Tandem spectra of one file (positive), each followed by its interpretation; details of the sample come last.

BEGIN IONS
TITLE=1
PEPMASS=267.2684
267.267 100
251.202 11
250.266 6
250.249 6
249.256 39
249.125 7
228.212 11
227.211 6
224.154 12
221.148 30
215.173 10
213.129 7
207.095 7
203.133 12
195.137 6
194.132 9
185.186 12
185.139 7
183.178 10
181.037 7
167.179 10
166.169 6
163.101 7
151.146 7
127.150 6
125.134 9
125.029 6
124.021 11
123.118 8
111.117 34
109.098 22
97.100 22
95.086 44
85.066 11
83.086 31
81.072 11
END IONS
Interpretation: Ion formula C18H35O+; adduct and structure open. Elutes at 374 s.

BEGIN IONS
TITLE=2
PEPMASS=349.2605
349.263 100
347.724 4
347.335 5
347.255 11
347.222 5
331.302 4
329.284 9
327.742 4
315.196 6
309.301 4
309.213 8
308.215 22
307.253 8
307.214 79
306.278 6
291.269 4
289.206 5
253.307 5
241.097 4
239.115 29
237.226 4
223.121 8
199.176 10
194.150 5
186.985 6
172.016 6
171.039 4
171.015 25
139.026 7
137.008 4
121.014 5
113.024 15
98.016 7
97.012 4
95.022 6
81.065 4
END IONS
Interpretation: Precursor loses C2H2O to 307.253, C3H6 to 307.214. Low-mass fragments fit 113.024 C5H5O3+. Formula: undetermined. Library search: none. Elutes at 374 s.

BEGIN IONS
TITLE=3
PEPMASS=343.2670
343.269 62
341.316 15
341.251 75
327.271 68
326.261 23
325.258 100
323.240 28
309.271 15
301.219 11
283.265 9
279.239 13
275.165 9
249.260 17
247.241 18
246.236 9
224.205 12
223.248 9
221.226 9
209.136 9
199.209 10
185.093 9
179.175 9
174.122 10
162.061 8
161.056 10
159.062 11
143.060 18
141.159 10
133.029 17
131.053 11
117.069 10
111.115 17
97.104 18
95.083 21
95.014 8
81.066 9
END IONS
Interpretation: Precursor loses H2O to 325.258, C3H6 to 301.219. Formula: undetermined. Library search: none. Elutes at 374 s.

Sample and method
MS platform: maXis
Study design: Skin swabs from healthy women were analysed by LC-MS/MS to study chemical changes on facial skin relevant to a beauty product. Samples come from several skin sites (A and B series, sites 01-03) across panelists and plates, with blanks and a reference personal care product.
Sample metadata: method: C18 reverse phase, ESI positive, maXis; run type: blank
Dataset: Shiseido skin samples
